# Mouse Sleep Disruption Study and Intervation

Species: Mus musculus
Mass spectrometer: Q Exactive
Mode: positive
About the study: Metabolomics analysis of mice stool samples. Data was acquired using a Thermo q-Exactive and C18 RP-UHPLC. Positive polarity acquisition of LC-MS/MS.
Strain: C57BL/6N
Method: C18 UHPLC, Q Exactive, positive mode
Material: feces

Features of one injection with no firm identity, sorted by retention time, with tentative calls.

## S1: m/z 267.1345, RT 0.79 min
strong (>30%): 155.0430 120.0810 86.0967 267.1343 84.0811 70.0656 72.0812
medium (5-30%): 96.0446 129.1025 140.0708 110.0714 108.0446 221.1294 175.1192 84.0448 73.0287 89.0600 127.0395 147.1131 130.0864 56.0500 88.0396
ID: Best ion formula, uncertain: C13H19N2O4+. (p = 0.53).
Annotated peaks: 267.1343 = C13H19N2O4+ (precursor); 221.1294 = C12H17N2O2+; 147.1131 = C6H15N2O2+; 140.0708 = C7H10NO2+; 130.0864 = C6H12NO2+; 129.1025 = C6H13N2O+; 127.0395 = C6H7O3+; 108.0446 = C6H6NO+; 96.0446 = C5H6NO+; 89.0600 = C4H9O2+; 88.0396 = C3H6NO2+; 86.0967 = C5H12N+; 84.0811 = C5H10N+; 84.0448 = C4H6NO+; 73.0287 = C3H5O2+; 72.0812 = C4H10N+; 70.0656 = C4H8N+; 56.0500 = C3H6N+

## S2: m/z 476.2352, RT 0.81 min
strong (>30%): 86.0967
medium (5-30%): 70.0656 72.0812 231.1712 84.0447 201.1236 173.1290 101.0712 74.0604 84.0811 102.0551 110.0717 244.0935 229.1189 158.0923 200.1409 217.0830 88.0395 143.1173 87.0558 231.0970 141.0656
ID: Best ion formula, uncertain: C19H34N5O9+. This scan alone may not settle the call. (p = 0.88).
Annotated peaks: 244.0935 = C9H14N3O5+; 231.1712 = C11H23N2O3+; 231.0970 = C9H15N2O5+; 229.1189 = C10H17N2O4+; 217.0830 = C8H13N2O5+; 201.1236 = C9H17N2O3+; 173.1290 = C8H17N2O2+; 158.0923 = C6H12N3O2+; 143.1173 = C7H15N2O+; 141.0656 = C6H9N2O2+; 110.0717 = C5H8N3+; 102.0551 = C4H8NO2+; 101.0712 = C4H9N2O+; 88.0395 = C3H6NO2+; 87.0558 = C3H7N2O+; 86.0967 = C5H12N+; 84.0811 = C5H10N+; 84.0447 = C4H6NO+; 74.0604 = C3H8NO+; 72.0812 = C4H10N+; 70.0656 = C4H8N+

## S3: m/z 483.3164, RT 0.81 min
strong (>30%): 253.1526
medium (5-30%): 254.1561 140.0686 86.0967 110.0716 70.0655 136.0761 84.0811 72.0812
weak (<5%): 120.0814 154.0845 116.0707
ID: Best ion formula, uncertain: C22H44N4NaO6+. Likely class: Carboxylic acids and derivatives. (p = 0.88).
Annotated peaks: 154.0845 = C6H13NNaO2+; 140.0686 = C5H11NNaO2+; 136.0761 = C8H10NO+; 116.0707 = C5H10NO2+; 110.0716 = C5H8N3+; 86.0967 = C5H12N+; 84.0811 = C5H10N+; 72.0812 = C4H10N+; 70.0655 = C4H8N+

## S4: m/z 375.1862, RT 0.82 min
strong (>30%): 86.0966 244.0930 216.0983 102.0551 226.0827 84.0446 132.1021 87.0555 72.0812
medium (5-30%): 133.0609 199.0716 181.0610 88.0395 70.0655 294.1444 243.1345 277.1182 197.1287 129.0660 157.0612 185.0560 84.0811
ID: Tentatively Asn-Glu-Ile, CCC(C)C(NC(=O)C(CCC(=O)O)NC(=O)C(N)CC(N)=O)C(=O)O or a related isomer (C15H26N4O7, [M+H]+). Likely class: Polypeptides. (p = 0.52).
Candidates for C15H26N4O7 [M+H]+, with the chance of each: Asn-Glu-Ile, CCC(C)C(NC(=O)C(CCC(=O)O)NC(=O)C(N)CC(N)=O)C(=O)O: 0.34; Asn-Glu-Leu, CC(C)CC(NC(=O)C(CCC(=O)O)NC(=O)C(N)CC(N)=O)C(=O)O: 0.03; none of these: 0.63
Annotated peaks: 294.1444 = C14H20N3O4+; 277.1182 = C14H17N2O4+; 244.0930 = C9H14N3O5+; 243.1345 = C11H19N2O4+; 226.0827 = C9H12N3O4+; 216.0983 = C8H14N3O4+; 199.0716 = C8H11N2O4+; 197.1287 = C10H17N2O2+; 185.0560 = C7H9N2O4+; 181.0610 = C8H9N2O3+; 157.0612 = C6H9N2O3+; 133.0609 = C4H9N2O3+; 132.1021 = C6H14NO2+; 129.0660 = C5H9N2O2+; 102.0551 = C4H8NO2+; 88.0395 = C3H6NO2+; 87.0555 = C3H7N2O+; 86.0966 = C5H12N+; 84.0811 = C5H10N+; 84.0446 = C4H6NO+; 72.0812 = C4H10N+; 70.0655 = C4H8N+

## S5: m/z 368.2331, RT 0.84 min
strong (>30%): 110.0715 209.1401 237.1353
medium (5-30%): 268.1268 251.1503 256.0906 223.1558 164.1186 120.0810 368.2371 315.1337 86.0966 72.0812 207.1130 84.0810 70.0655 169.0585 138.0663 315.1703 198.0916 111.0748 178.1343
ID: Low-mass fragments fit 86.0966 C5H12N+, 84.0810 C5H10N+, 72.0812 C4H10N+, 70.0655 C4H8N+. No formula scored well. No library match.

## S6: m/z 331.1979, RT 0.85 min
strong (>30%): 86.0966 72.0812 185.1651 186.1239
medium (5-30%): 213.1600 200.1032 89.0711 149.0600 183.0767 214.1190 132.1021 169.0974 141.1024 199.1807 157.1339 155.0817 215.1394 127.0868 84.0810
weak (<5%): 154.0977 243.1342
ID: Tentatively Asn-Val-Val, CC(C)C(NC(=O)C(NC(=O)C(N)CC(N)=O)C(C)C)C(=O)O or a related isomer (C14H26N4O5, [M+H]+). Likely class: Polypeptides. (p = 0.52).
Candidates for C14H26N4O5 [M+H]+, with the chance of each: Asn-Val-Val, CC(C)C(NC(=O)C(NC(=O)C(N)CC(N)=O)C(C)C)C(=O)O: 0.37; none of these: 0.63
Annotated peaks: 243.1342 = C11H19N2O4+; 215.1394 = C10H19N2O3+; 214.1190 = C9H16N3O3+; 213.1600 = C11H21N2O2+; 200.1032 = C8H14N3O3+; 199.1807 = C11H23N2O+; 186.1239 = C8H16N3O2+; 185.1651 = C10H21N2O+; 183.0767 = C8H11N2O3+; 169.0974 = C8H13N2O2+; 157.1339 = C8H17N2O+; 155.0817 = C7H11N2O2+; 154.0977 = C7H12N3O+; 149.0600 = C9H9O2+; 141.1024 = C7H13N2O+; 132.1021 = C6H14NO2+; 127.0868 = C6H11N2O+; 89.0711 = C3H9N2O+; 86.0966 = C5H12N+; 84.0810 = C5H10N+; 72.0812 = C4H10N+

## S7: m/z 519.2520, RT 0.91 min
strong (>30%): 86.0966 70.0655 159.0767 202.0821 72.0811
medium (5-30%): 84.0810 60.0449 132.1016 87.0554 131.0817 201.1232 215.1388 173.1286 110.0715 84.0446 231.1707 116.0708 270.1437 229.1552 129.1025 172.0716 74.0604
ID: Low-mass fragments fit 172.0716 C6H10N3O3+, 159.0767 C6H11N2O3+, 131.0817 C5H11N2O2+, 116.0708 C5H10NO2+, 87.0554 C3H7N2O+, 86.0966 C5H12N+, 84.0810 C5H10N+, 84.0446 C4H6NO+, 74.0604 C3H8NO+, 72.0811 C4H10N+, 70.0655 C4H8N+, 60.0449 C2H6NO+. Candidate ion formulas, none certain: C27H39N2O6S+ 0.19. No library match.

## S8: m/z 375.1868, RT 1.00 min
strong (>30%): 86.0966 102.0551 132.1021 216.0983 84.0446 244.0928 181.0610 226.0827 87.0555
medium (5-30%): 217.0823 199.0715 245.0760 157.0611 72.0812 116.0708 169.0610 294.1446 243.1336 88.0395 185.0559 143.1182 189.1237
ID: Ion C15H27N4O7+, likely [M+H]+ of C15H26N4O7; structure open. (p = 1.00).
Candidates for C15H26N4O7 [M+H]+, with the chance of each: Asn-Glu-Ile, CCC(C)C(NC(=O)C(CCC(=O)O)NC(=O)C(N)CC(N)=O)C(=O)O: 0.09; Asn-Glu-Leu, CC(C)CC(NC(=O)C(CCC(=O)O)NC(=O)C(N)CC(N)=O)C(=O)O: 0.06; none of these: 0.85
Annotated peaks: 294.1446 = C14H20N3O4+; 245.0760 = C9H13N2O6+; 244.0928 = C9H14N3O5+; 243.1336 = C11H19N2O4+; 226.0827 = C9H12N3O4+; 217.0823 = C8H13N2O5+; 216.0983 = C8H14N3O4+; 199.0715 = C8H11N2O4+; 189.1237 = C8H17N2O3+; 185.0559 = C7H9N2O4+; 181.0610 = C8H9N2O3+; 169.0610 = C7H9N2O3+; 157.0611 = C6H9N2O3+; 143.1182 = C7H15N2O+; 132.1021 = C6H14NO2+; 116.0708 = C5H10NO2+; 102.0551 = C4H8NO2+; 88.0395 = C3H6NO2+; 87.0555 = C3H7N2O+; 86.0966 = C5H12N+; 84.0446 = C4H6NO+; 72.0812 = C4H10N+

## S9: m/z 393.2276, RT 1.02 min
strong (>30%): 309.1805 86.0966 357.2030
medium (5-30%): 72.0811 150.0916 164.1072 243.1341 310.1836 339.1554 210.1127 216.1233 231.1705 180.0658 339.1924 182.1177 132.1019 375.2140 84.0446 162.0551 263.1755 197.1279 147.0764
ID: Low-mass fragments fit 147.0764 C5H11N2O3+, 86.0966 C5H12N+, 84.0446 C4H6NO+, 72.0811 C4H10N+. No formula scored well. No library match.

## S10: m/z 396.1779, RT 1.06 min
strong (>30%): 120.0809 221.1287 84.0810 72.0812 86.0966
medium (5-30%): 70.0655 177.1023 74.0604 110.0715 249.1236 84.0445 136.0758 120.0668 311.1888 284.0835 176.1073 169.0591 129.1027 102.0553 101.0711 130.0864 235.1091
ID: [M+H]+ of C18H25N3O7; probably Thr-Phe-Glu, CC(O)C(N)C(=O)NC(Cc1ccccc1)C(=O)NC(CCC(=O)O)C(=O)O or a near isomer. Likely class: Polypeptides. (p = 0.72).
Candidates for C18H25N3O7 [M+H]+, with the chance of each: Thr-Phe-Glu, CC(O)C(N)C(=O)NC(Cc1ccccc1)C(=O)NC(CCC(=O)O)C(=O)O: 0.72; Phe-Thr-Glu, CC(O)C(NC(=O)C(N)Cc1ccccc1)C(=O)NC(CCC(=O)O)C(=O)O: 0.03; none of these: 0.25
Annotated peaks: 249.1236 = C13H17N2O3+; 235.1091 = C12H15N2O3+; 221.1287 = C12H17N2O2+; 177.1023 = C10H13N2O+; 176.1073 = C11H14NO+; 136.0758 = C8H10NO+; 130.0864 = C6H12NO2+; 129.1027 = C6H13N2O+; 110.0715 = C5H8N3+; 102.0553 = C4H8NO2+; 101.0711 = C4H9N2O+; 86.0966 = C5H12N+; 84.0810 = C5H10N+; 84.0445 = C4H6NO+; 74.0604 = C3H8NO+; 72.0812 = C4H10N+; 70.0655 = C4H8N+

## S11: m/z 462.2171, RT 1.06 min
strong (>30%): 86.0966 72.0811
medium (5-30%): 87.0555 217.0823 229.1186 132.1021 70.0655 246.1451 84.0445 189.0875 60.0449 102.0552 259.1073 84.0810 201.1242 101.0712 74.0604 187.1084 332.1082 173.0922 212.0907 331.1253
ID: Low-mass fragments fit 173.0922 C7H13N2O3+, 102.0552 C4H8NO2+, 101.0712 C4H9N2O+, 87.0555 C3H7N2O+, 86.0966 C5H12N+, 84.0810 C5H10N+, 84.0445 C4H6NO+, 74.0604 C3H8NO+, 72.0811 C4H10N+, 70.0655 C4H8N+, 60.0449 C2H6NO+. No formula scored well. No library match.

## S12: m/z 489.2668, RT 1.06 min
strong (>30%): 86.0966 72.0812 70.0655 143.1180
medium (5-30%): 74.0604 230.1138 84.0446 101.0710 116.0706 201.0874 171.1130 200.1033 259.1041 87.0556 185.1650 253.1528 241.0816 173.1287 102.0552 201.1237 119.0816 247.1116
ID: Ion C20H37N6O8+, likely [M+H]+ of C20H36N6O8; structure open. (p = 0.76).
Annotated peaks: 259.1041 = C9H15N4O5+; 241.0816 = C10H13N2O5+; 230.1138 = C9H16N3O4+; 201.1237 = C9H17N2O3+; 200.1033 = C8H14N3O3+; 185.1650 = C10H21N2O+; 173.1287 = C8H17N2O2+; 171.1130 = C8H15N2O2+; 143.1180 = C7H15N2O+; 119.0816 = C4H11N2O2+; 116.0706 = C5H10NO2+; 102.0552 = C4H8NO2+; 101.0710 = C4H9N2O+; 87.0556 = C3H7N2O+; 86.0966 = C5H12N+; 84.0446 = C4H6NO+; 74.0604 = C3H8NO+; 72.0812 = C4H10N+; 70.0655 = C4H8N+

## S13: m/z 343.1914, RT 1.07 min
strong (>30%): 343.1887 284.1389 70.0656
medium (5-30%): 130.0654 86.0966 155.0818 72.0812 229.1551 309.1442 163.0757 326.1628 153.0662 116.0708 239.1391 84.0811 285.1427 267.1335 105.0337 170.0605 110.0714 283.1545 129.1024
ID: Low-mass fragments fit 130.0654 C9H8N+, 116.0708 C5H10NO2+, 86.0966 C5H12N+, 84.0811 C5H10N+, 72.0812 C4H10N+, 70.0656 C4H8N+. No formula scored well. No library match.

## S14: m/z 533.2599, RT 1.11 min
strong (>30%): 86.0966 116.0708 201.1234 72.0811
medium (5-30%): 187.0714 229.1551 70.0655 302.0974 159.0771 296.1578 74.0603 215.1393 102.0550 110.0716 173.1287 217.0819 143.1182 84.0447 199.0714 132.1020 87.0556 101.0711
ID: Best ion formula, uncertain: C26H37N4O8+. Another ion of the same compound would help confirm this. (p = 0.52).
Annotated peaks: 302.0974 = C11H16N3O7+; 229.1551 = C11H21N2O3+; 217.0819 = C8H13N2O5+; 215.1393 = C10H19N2O3+; 201.1234 = C9H17N2O3+; 199.0714 = C8H11N2O4+; 187.0714 = C7H11N2O4+; 173.1287 = C8H17N2O2+; 159.0771 = C6H11N2O3+; 143.1182 = C7H15N2O+; 132.1020 = C6H14NO2+; 116.0708 = C5H10NO2+; 110.0716 = C5H8N3+; 102.0550 = C4H8NO2+; 101.0711 = C4H9N2O+; 87.0556 = C3H7N2O+; 86.0966 = C5H12N+; 84.0447 = C4H6NO+; 74.0603 = C3H8NO+; 72.0811 = C4H10N+; 70.0655 = C4H8N+

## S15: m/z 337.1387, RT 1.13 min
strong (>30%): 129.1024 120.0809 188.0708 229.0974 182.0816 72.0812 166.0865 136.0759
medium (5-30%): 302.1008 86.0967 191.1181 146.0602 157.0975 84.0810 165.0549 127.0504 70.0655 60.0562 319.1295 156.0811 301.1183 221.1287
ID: Losses from the precursor: H2O to 319.1295, H2O + NH3 to 302.1008, 2 H2O to 301.1183. Candidate ion formulas, none certain: C16H21N2O6+ 0.55. Top candidate: [M+H]+ of C16H20N2O6. Under C16H21N2O6+: fragments: 319.1295 C16H19N2O5+, 302.1008 C16H16NO5+, 301.1183 C16H17N2O4+, 229.0974 C13H13N2O2+, 221.1287 C12H17N2O2+, 191.1181 C11H15N2O+, 188.0708 C11H10NO2+, 182.0816 C9H12NO3+, 166.0865 C9H12NO2+, 165.0549 C9H9O3+, 157.0975 C7H13N2O2+, 156.0811 C11H10N+, 146.0602 C9H8NO+, 136.0759 C8H10NO+, 129.1024 C6H13N2O+, 127.0504 C5H7N2O2+, 86.0967 C5H12N+, 84.0810 C5H10N+, 72.0812 C4H10N+, 70.0655 C4H8N+. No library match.

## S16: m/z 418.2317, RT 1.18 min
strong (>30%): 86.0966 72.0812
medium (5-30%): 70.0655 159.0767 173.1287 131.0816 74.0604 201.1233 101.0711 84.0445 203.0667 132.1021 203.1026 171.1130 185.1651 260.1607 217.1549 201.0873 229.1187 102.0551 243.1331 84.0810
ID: Low-mass fragments fit 159.0767 C6H11N2O3+, 131.0816 C5H11N2O2+, 102.0551 C4H8NO2+, 101.0711 C4H9N2O+, 86.0966 C5H12N+, 84.0810 C5H10N+, 84.0445 C4H6NO+, 74.0604 C3H8NO+, 72.0812 C4H10N+, 70.0655 C4H8N+. No formula scored well. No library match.

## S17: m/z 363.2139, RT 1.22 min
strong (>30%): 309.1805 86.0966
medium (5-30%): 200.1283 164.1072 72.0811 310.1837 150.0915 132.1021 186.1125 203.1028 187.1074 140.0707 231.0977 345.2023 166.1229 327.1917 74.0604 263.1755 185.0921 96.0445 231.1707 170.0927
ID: Ion C16H31N2O7+, likely [M+H]+ of C16H30N2O7; structure open. (p = 0.78).
Annotated peaks: 345.2023 = C16H29N2O6+; 327.1917 = C16H27N2O5+; 309.1805 = C16H25N2O4+; 263.1755 = C15H23N2O2+; 231.1707 = C11H23N2O3+; 231.0977 = C9H15N2O5+; 203.1028 = C8H15N2O4+; 200.1283 = C10H18NO3+; 187.1074 = C8H15N2O3+; 186.1125 = C9H16NO3+; 185.0921 = C8H13N2O3+; 166.1229 = C10H16NO+; 164.1072 = C10H14NO+; 150.0915 = C9H12NO+; 140.0707 = C7H10NO2+; 132.1021 = C6H14NO2+; 96.0445 = C5H6NO+; 86.0966 = C5H12N+; 74.0604 = C3H8NO+; 72.0811 = C4H10N+

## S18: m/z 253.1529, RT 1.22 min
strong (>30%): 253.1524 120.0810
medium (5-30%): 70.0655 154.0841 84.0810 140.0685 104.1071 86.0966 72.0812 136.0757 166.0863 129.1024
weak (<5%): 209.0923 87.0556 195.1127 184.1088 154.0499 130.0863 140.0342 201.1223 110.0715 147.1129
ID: Best ion formula, uncertain: C11H22N2NaO3+. (p = 0.53).
Annotated peaks: 253.1524 = C11H22N2NaO3+ (precursor); 201.1223 = C7H18N2NaO3+; 166.0863 = C9H12NO2+; 154.0841 = C6H13NNaO2+; 147.1129 = C6H15N2O2+; 140.0685 = C5H11NNaO2+; 136.0757 = C8H10NO+; 130.0863 = C6H12NO2+; 129.1024 = C6H13N2O+; 104.1071 = C5H14NO+; 87.0556 = C3H7N2O+; 86.0966 = C5H12N+; 84.0810 = C5H10N+; 72.0812 = C4H10N+; 70.0655 = C4H8N+

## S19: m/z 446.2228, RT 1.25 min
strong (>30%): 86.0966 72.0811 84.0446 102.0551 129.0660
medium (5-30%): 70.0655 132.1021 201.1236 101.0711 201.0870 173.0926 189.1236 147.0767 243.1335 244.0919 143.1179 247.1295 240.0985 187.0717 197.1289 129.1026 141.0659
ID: Low-mass fragments fit 147.0767 C5H11N2O3+, 141.0659 C6H9N2O2+, 129.1026 C6H13N2O+, 129.0660 C5H9N2O2+, 102.0551 C4H8NO2+, 101.0711 C4H9N2O+, 86.0966 C5H12N+, 84.0446 C4H6NO+, 72.0811 C4H10N+, 70.0655 C4H8N+. No formula scored well. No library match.

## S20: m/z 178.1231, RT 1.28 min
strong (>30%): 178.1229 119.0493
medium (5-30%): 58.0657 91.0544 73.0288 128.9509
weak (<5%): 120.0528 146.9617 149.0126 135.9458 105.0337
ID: [M]+ of C11H16NO, probably trimethyl(phenacyl)azanium, C[N+](C)(C)CC(=O)c1ccccc1. (p = 0.76).
Candidates for C11H16NO [M]+, with the chance of each: trimethyl(phenacyl)azanium, C[N+](C)(C)CC(=O)c1ccccc1: 0.76; none of these: 0.24
Annotated peaks: 178.1229 = C11H16NO+ (precursor); 119.0493 = C8H7O+ from *CC(=O)c1ccccc1; 105.0337 = C7H5O+ benzoyl; 91.0544 = C7H7+; 58.0657 = C3H8N+ dimethyliminium

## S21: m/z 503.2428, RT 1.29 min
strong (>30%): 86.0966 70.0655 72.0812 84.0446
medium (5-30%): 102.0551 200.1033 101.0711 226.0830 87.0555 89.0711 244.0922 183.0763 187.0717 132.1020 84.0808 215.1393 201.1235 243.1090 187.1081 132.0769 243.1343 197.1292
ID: Best ion formula, uncertain: C20H35N6O9+. This scan alone may not settle the call. (p = 0.68).
Annotated peaks: 244.0922 = C9H14N3O5+; 226.0830 = C9H12N3O4+; 215.1393 = C10H19N2O3+; 201.1235 = C9H17N2O3+; 200.1033 = C8H14N3O3+; 197.1292 = C10H17N2O2+; 187.1081 = C8H15N2O3+; 187.0717 = C7H11N2O4+; 183.0763 = C8H11N2O3+; 132.1020 = C6H14NO2+; 132.0769 = C4H10N3O2+; 102.0551 = C4H8NO2+; 101.0711 = C4H9N2O+; 89.0711 = C3H9N2O+; 87.0555 = C3H7N2O+; 86.0966 = C5H12N+; 84.0808 = C5H10N+; 84.0446 = C4H6NO+; 72.0812 = C4H10N+; 70.0655 = C4H8N+

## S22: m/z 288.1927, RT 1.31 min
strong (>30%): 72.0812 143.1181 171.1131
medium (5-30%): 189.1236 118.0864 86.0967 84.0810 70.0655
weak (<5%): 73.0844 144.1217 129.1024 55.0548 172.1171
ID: Tentatively Val-Ala-Val, CC(NC(=O)C(N)C(C)C)C(=O)NC(C(=O)O)C(C)C or a related isomer (C13H25N3O4, [M+H]+). Likely class: Polypeptides. (p = 0.52).
Candidates for C13H25N3O4 [M+H]+, with the chance of each: Val-Ala-Val, CC(NC(=O)C(N)C(C)C)C(=O)NC(C(=O)O)C(C)C: 0.52; none of these: 0.48
Annotated peaks: 189.1236 = C8H17N2O3+; 171.1131 = C8H15N2O2+; 143.1181 = C7H15N2O+; 129.1024 = C6H13N2O+; 118.0864 = C5H12NO2+; 86.0967 = C5H12N+; 84.0810 = C5H10N+; 72.0812 = C4H10N+; 70.0655 = C4H8N+; 55.0548 = C4H7+
